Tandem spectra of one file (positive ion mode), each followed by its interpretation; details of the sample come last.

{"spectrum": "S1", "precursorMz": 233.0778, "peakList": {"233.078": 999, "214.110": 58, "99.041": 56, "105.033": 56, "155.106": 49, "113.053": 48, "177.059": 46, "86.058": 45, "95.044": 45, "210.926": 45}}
Tentative composition C11H14NaO4+. Retention time: 0.5 min.

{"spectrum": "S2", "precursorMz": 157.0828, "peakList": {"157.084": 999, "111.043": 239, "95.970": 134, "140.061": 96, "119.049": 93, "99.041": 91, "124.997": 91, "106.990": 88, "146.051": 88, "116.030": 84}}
Tentative composition C6H14NaO3+. This spectrum alone may not be enough to confirm it. Retention time: 0.6 min.

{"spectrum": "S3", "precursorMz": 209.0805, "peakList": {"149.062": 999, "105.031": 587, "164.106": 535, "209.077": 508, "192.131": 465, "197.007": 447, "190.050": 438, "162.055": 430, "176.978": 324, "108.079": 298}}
Tentative composition C11H13O4+. This ion alone may not settle the call. Retention time: 0.6 min.

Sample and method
Species: Homo sapiens
Acquired on: maXis
Study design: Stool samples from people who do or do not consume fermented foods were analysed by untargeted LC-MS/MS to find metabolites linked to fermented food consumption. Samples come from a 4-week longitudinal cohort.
Material: feces
Title: Danone fermentation study
Keywords: fecal, fermentation, fermented foods
MassIVE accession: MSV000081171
